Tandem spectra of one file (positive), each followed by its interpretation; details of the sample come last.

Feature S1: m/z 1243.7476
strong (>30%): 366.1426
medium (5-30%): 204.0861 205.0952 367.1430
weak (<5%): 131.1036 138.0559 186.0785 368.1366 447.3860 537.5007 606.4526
Ion formula probably C60H111N2O24+. This scan alone may not settle the call. Estimated probability 0.69. Elutes at 9.4 min.
Chance of each structure for C60H110N2O24 [M+H]+: GA1 t18:0/16:1, CCCCCCCCCC=CCCCCC(=O)NC(COC1OC(CO)C(OC2OC(CO)C(OC3OC(CO)C(O)C(OC4OC(CO)C(O)C(O)C4O)C3NC(C)=O)C(O)C2O)C(O)C1O)C(O)C(O)CCCCCCCCCCCCCC: 0.11 | Gb4Cer t18:0/16:1, CCCCCCC=CCCCCCCCC(=O)NC(COC1OC(CO)C(OC2OC(CO)C(OC3OC(CO)C(O)C(OC4OC(CO)C(O)C(O)C4NC(C)=O)C3O)C(O)C2O)C(O)C1O)C(O)C(O)CCCCCCCCCCCCCC: 0.07 | iGb4Cer t18:0/16:1, CCCCCCC=CCCCCCCCC(=O)NC(COC1OC(CO)C(OC2OC(CO)C(O)C(OC3OC(CO)C(O)C(OC4OC(CO)C(O)C(O)C4NC(C)=O)C3O)C2O)C(O)C1O)C(O)C(O)CCCCCCCCCCCCCC: 0.03 | none of these: 0.79

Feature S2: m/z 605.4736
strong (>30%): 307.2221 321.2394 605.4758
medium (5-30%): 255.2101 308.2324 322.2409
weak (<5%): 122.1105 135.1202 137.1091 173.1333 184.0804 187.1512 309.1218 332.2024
Ion formula probably C35H66NaO6+. This scan alone may not settle the call. Estimated probability 0.69. Elutes at 9.3 min.

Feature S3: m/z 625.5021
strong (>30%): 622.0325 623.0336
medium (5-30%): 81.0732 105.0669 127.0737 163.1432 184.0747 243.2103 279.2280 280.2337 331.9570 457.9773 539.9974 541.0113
Ion formula probably C37H69O7+. Another ion of the same compound would help confirm this. Some main peaks are unassigned, so the spectrum may be mixed. Elutes at 8.8 min.

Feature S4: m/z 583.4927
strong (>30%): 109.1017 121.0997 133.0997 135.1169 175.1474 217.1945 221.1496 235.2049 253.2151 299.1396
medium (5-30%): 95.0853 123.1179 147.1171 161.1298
Ion formula probably C35H67O6+. Another ion of the same compound would help confirm this. Estimated probability 0.84. Elutes at 9.4 min.

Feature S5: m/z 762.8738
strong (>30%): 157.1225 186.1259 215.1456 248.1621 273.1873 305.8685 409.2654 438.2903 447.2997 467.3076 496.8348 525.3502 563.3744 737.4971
Low-mass fragments fit 157.1225 C9H17O2+. No confident formula. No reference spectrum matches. Elutes at 11.6 min.

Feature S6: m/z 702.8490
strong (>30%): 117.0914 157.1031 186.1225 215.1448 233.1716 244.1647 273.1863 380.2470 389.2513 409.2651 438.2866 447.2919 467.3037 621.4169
Low-mass fragments fit 117.0914 C6H13O2+. No confident formula. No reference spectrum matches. Elutes at 13.0 min.

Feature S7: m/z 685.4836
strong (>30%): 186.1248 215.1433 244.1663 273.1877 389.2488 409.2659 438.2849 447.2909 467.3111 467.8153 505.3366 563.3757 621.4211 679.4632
No confident formula. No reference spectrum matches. Elutes at 12.3 min.

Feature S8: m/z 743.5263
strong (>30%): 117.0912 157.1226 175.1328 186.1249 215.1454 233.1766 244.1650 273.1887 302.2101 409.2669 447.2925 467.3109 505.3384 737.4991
Low-mass fragments fit 117.0912 C6H13O2+. No confident formula. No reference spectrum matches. Elutes at 10.4 min.

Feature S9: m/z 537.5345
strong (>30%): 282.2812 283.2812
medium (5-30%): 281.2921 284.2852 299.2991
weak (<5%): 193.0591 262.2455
Ion formula C34H69N2O2+; adduct and structure open. This scan alone may not settle the call. Elutes at 10.1 min.

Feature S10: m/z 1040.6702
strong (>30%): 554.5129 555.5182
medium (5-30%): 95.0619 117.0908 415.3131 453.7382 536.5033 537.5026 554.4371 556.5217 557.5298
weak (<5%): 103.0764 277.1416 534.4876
Ion formula probably C52H98NO19+. Some main peaks are unassigned, so the spectrum may be mixed. Elutes at 9.3 min.

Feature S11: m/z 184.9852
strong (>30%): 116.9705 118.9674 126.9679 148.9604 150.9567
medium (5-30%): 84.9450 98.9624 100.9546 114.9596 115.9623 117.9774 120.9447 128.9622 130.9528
Likely inorganic or metal-containing ion. Estimated probability 0.80. Elutes at 13.7 min.

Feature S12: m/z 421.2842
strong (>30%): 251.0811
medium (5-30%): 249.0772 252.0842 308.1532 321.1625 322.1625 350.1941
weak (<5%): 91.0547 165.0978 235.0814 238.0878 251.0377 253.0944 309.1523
Ion C27H37N2O2+, likely [M+H]+ of C27H36N2O2; structure open. This scan alone may not settle the call. Estimated probability 0.72. Elutes at 9.9 min.
Chance of each structure for C27H36N2O2 [M+H]+: 1-(2-ethylhexylamino)-4-(pentylamino)anthracene-9,10-dione, CCCCCNc1ccc(NCC(CC)CCCC)c2c1C(=O)c1ccccc1C2=O: 0.09 | CCCCCCCCNc1ccc(NCCCCC)c2c1C(=O)c1ccccc1C2=O (in silico): 0.07 | none of these: 0.84

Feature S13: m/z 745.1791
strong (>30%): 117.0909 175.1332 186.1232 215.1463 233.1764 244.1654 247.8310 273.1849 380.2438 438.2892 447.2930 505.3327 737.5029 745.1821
Low-mass fragments fit 117.0909 C6H13O2+. No confident formula. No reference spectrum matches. Elutes at 10.6 min.

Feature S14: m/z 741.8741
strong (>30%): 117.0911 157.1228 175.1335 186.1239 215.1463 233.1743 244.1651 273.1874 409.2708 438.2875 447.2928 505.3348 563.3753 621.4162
Low-mass fragments fit 117.0911 C6H13O2+. No confident formula. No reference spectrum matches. Elutes at 10.7 min.

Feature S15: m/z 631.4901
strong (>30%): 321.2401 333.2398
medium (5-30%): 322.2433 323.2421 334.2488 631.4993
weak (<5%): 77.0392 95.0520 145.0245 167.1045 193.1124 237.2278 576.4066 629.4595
Ion C37H68NaO6+, likely [M+Na]+ of C37H68O6; structure open. Class: Fatty Acyls. Estimated probability 0.86. Elutes at 9.7 min.
Chance of each structure for C37H68O6 [M+Na]+: CCCCCCC(O)CC=CCCCCCCCC(=O)OCOC(=O)CCCCCCCC=CCC(O)CCCCCC: 0.35 | CCCCCC=CCC(O)CCCCCCCCC(=O)OCOC(=O)CCCCCCCCC(O)CC=CCCCCC: 0.06 | none of these: 0.59

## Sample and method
Sample origin: Mus musculus
MS platform: maXis
Preparation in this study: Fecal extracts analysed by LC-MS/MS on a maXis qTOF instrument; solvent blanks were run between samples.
Run details: material: feces; method: maXis qTOF, LC-MS/MS; time: 48 hours; treatment: antibiotics (ampicillin, vancomycin, neomycin, metronidazole) and bile acid gavage
Project: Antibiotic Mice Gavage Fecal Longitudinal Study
